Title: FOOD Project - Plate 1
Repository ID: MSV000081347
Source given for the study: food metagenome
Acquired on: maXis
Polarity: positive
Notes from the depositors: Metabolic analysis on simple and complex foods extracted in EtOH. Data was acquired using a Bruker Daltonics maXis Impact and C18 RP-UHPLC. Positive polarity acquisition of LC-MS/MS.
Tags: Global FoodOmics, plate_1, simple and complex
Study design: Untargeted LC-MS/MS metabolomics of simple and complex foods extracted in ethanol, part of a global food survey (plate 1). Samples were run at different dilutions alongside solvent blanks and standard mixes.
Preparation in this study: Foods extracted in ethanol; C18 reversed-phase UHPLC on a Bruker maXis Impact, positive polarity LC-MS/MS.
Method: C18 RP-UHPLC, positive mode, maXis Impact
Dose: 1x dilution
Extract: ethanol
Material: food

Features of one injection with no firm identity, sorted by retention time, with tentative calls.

MsmsSpectrum(spectrum="F1", precMz=714.5523, rtSeconds=573, msms=[(262.2530, 100, "C18H32N+"), (516.4789, 22, "C34H62NO2+"), (263.2567, 20), (534.4880, 19, "C34H64NO3+"), (280.2639, 14, "C18H34NO+"), (250.2526, 10, "C17H32N+"), (517.4817, 8), (535.4924, 8), (696.5418, 7, "C40H74NO8+ (loss of H2O)"), (504.4784, 6, "C33H62NO2+"), (518.4882, 6), (272.2580, 6, "C16H34NO2+"), (233.2257, 4, "C17H29+"), (245.2261, 4, "C18H29+")])
ID: Tentatively the lipid HexCer 34:2;O3 (C40H75NO9, [M+H]+). Confidence 0.53.

MsmsSpectrum(spectrum="F2", precMz=671.4869, rtSeconds=575, msms=[(671.4875, 100, "precursor"), (337.2350, 26, "C18H34NaO4+"), (337.2723, 19, "C19H38NaO3+"), (335.2203, 14, "C18H32NaO4+"), (338.2737, 6), (353.2696, 6, "C21H37O4+"), (393.2602, 6, "C21H38NaO5+"), (391.2466, 6), (669.4622, 5), (279.2315, 5, "C18H31O2+"), (335.2603, 4), (338.2396, 4), (375.2495, 4, "C21H36NaO4+"), (336.2231, 3), (633.5082, 3), (615.4964, 3), (184.0732, 2), (109.1021, 2, "C8H13+")])
ID: Ion formula probably C39H68NaO7+. Confidence 0.66.
Chance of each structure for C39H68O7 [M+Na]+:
- 27% Uvaricin, CCCCCCCCCCC(OC(C)=O)C1CCC(C2CCC(C(O)CCCCCCCCCCCCC3=CC(C)OC3=O)O2)O1
- 73% something else

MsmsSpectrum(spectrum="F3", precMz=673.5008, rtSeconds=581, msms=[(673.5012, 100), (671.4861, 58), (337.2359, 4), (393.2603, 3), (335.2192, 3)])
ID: Ion formula probably C39H70NaO7+.

MsmsSpectrum(spectrum="F4", precMz=810.5988, rtSeconds=585, msms=[(146.9818, 100, "C2H5NaO4P+"), (810.5988, 92, "precursor"), (751.5256, 50, "C41H77NaO8P+ (loss of C3H9N)"), (184.0738, 47), (627.5326, 45), (752.5288, 27), (605.5513, 25, "C39H73O4+"), (628.5388, 21), (807.5717, 21), (748.4990, 13), (606.5563, 12), (624.5055, 12), (86.0968, 11, "C5H12N+"), (808.5753, 9), (164.9927, 8, "C2H7NaO5P+"), (806.5710, 7), (177.0544, 6, "C10H9O3+"), (747.5001, 6)])
ID: Ion formula probably C44H86NNaO8P+. A better scan would help confirm this. Confidence 0.77.

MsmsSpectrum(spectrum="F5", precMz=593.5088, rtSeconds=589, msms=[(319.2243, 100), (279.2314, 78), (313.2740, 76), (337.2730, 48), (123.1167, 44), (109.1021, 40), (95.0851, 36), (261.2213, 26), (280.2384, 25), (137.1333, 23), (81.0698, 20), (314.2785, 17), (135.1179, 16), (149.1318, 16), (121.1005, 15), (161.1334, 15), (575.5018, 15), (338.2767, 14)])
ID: By mass alone: 123.1167 C9H15+, 95.0851 C7H11+, 81.0698 C6H9+.

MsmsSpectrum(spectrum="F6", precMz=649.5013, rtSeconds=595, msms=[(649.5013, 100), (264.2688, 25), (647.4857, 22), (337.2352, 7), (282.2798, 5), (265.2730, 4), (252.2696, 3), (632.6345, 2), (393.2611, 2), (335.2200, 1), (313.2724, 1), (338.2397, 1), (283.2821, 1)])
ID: Ion formula probably C37H70NaO7+. A better scan would help confirm this.

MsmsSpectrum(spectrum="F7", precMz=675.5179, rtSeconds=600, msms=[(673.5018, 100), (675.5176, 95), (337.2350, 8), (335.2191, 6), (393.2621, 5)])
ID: Ion formula probably C39H72NaO7+.

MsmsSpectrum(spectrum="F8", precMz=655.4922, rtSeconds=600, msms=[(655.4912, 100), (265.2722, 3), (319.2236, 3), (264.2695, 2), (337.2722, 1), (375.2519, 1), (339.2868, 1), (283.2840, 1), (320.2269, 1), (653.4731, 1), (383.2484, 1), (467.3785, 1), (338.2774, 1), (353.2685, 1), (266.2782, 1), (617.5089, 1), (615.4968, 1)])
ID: Ion formula probably C39H68NaO6+. A better scan would help confirm this.

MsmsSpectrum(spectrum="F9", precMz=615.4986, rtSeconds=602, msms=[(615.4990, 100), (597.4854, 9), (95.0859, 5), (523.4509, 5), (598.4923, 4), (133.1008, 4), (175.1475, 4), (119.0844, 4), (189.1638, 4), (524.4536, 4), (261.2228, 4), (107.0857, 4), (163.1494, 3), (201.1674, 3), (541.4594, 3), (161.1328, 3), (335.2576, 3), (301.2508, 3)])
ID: Composition C39H67O5+; not identified further.

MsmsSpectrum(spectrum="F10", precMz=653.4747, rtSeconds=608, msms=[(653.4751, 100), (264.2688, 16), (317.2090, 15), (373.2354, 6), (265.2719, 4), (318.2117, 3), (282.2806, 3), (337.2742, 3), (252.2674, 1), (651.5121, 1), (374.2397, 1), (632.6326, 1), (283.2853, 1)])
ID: Ion formula probably C39H66NaO6+. A better scan would help confirm this.

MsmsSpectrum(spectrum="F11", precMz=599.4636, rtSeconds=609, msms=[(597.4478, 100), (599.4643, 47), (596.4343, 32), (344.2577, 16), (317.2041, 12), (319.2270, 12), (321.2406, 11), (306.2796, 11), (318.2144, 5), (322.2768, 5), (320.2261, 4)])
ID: Ion formula probably C36H64NaO5+. A better scan would help confirm this.

MsmsSpectrum(spectrum="F12", precMz=593.5137, rtSeconds=615, msms=[(313.2731, 100, "C19H37O3+"), (337.2742, 69, "C21H37O3+"), (314.2794, 24), (263.2384, 20), (575.5026, 16, "C37H67O4+ (loss of H2O)"), (338.2762, 15), (95.0858, 10, "C7H11+"), (245.2256, 9, "C18H29+"), (576.5081, 9), (109.1021, 8, "C8H13+"), (123.1185, 7), (147.1173, 6, "C11H15+"), (257.2494, 5), (239.2388, 5), (177.0543, 5, "C10H9O3+"), (135.1151, 5), (264.2444, 5)])
ID: Ion formula probably C37H69O5+.

MsmsSpectrum(spectrum="F13", precMz=431.3517, rtSeconds=616, msms=[(167.0699, 100, "C9H11O3+"), (151.0756, 42, "C9H11O2+"), (431.3514, 25, "precursor"), (165.0536, 19), (193.0867, 19, "C11H13O3+"), (207.0993, 18), (137.0586, 17), (179.0713, 11, "C10H11O3+"), (168.0757, 9), (165.0901, 9), (181.0853, 8, "C10H13O3+"), (189.0908, 8, "C12H13O2+"), (179.1076, 7, "C11H15O2+"), (176.0825, 7), (152.0762, 6), (203.1075, 6, "C13H15O2+"), (217.1227, 6, "C14H17O2+"), (429.3265, 6)])
ID: Likely formula C28H46O3 ([M+H]+, ion C28H47O3+). Confidence 0.70.
Chance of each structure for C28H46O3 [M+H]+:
- 11% CC1=C(C)C2=C(CCC(C)(CCCC(C)CCCC(C)CCCC(C)C)O2)C(=O)C1=O
- 6% CC(=CCC1=C(O)C(C)=C(C)C(=O)C1=O)CCCC(C)CCCC(C)CCCC(C)C
- 5% Cc1c(O)cc2c(c1C)OC(C)(CCCC(C)CCCC(C)CCCC(C)C)CC2=O
- 3% Cc1c(O)cc2c(c1C=O)OC(C)(CCCC(C)CCCC(C)CCCC(C)C)CC2
- 75% something else

MsmsSpectrum(spectrum="F14", precMz=629.4758, rtSeconds=626, msms=[(629.4745, 100, "precursor"), (317.2086, 17, "C18H30NaO3+"), (373.2342, 6, "C21H34NaO4+"), (318.2115, 4), (313.2726, 4), (626.5084, 3), (615.4974, 2), (277.2162, 2, "C18H29O2+"), (337.2733, 2, "C21H37O3+"), (374.2387, 1), (627.5064, 1), (339.2860, 1, "C19H40NaO3+"), (179.1418, 1), (353.2633, 1), (147.1148, 1), (375.2450, 1), (93.0698, 1, "C7H9+"), (351.2515, 1, "C19H36NaO4+")])
ID: Ion formula probably C37H66NaO6+.

MsmsSpectrum(spectrum="F15", precMz=566.5592, rtSeconds=679, msms=[(566.5594, 100, "precursor"), (184.1698, 42, "C11H22NO+"), (156.1370, 12), (185.1727, 9), (548.5461, 8), (284.2951, 7, "C18H38NO+"), (327.3367, 6, "C20H43N2O+"), (300.2884, 5), (549.5410, 5), (366.3735, 5, "C24H48NO+"), (282.2818, 5)])
ID: Likely formula C35H71N3O2 ([M+H]+, ion C35H72N3O2+). Confidence 0.80.
Chance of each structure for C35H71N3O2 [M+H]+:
- 14% CCCCCCCCCCCCCCCCCCCC(=O)NCCCCNCCCNC(=O)CCCCCCC (in silico)
- 86% something else

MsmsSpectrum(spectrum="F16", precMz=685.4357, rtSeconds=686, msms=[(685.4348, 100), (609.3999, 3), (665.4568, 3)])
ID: Ion formula probably C42H63NaO4P+. Another ion of the same compound would help confirm this.
